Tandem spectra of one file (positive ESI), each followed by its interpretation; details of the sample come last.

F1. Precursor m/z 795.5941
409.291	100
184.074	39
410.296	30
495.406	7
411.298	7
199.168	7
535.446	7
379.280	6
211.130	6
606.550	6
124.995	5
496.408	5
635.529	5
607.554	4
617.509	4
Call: Best ion formula, uncertain: C45H84N2O7P+. A better scan would help confirm this. Retention 8.6 min.

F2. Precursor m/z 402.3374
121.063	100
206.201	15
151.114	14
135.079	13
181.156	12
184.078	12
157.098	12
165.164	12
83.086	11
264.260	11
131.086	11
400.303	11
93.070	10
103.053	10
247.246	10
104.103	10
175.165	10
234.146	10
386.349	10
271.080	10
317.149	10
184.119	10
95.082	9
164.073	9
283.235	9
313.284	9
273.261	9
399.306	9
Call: Main product ions: 165.164 C12H21+, 135.079 C9H11O+, 131.086 C10H11+, 83.086 C6H11+. The ion is C26H44NO2+. Some main peaks are unassigned, so the spectrum may be mixed. Retention 8.7 min.

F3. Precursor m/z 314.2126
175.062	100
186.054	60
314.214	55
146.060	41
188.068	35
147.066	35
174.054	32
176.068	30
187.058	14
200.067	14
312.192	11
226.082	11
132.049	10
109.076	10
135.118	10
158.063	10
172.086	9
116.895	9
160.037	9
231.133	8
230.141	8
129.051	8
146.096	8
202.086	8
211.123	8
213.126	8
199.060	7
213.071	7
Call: Small ions: 146.096 C10H12N+. Formula candidates: C20H28NO2+ (54% of fragment height). Top candidate: [M+H]+ of C20H27NO2. Retention 9.6 min.

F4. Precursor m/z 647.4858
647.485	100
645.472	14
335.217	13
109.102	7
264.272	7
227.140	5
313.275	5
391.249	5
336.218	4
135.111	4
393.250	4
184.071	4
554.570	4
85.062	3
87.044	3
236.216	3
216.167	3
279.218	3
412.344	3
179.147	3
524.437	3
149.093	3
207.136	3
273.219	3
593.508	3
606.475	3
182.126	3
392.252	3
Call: Small ions: 135.111 C5H15N2O2+, 109.102 C8H13+, 87.044 C4H7O2+. Retention 10.2 min.

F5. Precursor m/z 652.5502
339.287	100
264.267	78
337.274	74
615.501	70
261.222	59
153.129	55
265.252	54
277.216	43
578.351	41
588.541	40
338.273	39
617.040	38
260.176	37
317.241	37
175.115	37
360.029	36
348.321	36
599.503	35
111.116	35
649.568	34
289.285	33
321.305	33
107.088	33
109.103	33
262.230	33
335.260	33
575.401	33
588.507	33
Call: Peaks explained: 339.287 C21H39O3+, 337.274 C21H37O3+, 277.216 C18H29O2+, 265.252 C18H33O+, 264.267 C18H34N+, 261.222 C18H29O+. Best ion formula, uncertain: C39H74NO6+. Retention 11.2 min.

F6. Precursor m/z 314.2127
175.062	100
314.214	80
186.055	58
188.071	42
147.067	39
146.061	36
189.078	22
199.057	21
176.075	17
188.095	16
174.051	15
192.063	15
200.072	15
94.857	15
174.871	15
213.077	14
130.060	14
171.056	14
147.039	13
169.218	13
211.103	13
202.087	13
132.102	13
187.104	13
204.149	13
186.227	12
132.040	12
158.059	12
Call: Formula candidates: C20H28NO2+ (47% of fragment height). Retention 11.3 min.

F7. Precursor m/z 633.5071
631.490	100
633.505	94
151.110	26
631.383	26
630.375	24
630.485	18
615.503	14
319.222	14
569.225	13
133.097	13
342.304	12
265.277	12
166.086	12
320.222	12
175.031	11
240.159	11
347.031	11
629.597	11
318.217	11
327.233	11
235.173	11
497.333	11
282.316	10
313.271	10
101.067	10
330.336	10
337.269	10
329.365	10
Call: Best ion formula, uncertain: C34H69N2O8+. A better scan would help confirm this. Retention 11.5 min.

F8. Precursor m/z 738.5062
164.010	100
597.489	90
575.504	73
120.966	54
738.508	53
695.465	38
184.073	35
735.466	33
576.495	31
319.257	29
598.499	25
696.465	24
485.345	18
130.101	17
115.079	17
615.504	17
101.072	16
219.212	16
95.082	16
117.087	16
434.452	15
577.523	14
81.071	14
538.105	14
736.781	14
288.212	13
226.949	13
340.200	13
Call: Losses from the precursor: C2H8NO4P to 597.489. Fragment formulas: 695.465 C39H68O8P+, 576.495 C36H66NO4+, 575.504 C37H67O4+, 219.212 C16H27+, 164.010 C4H7NO4P+, 81.071 C6H9+. Best ion formula, uncertain: C41H73NO8P+. Retention 11.6 min.

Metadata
Species named by the depositors: Homo sapiens
Mass spectrometer: maXis
Study design: Cultured microbial communities from cystic fibrosis sputum were grown in tubes and sectioned along an oxygen gradient. Tubes were treated with antibiotics (tobramycin) or left untreated, and sections were profiled by LC-MS.
Preparation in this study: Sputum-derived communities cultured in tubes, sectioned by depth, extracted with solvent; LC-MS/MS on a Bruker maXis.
Material: sputum culture section
Data set: 3D WinCF Tubes
Tags: cystic fibrosis
Accession: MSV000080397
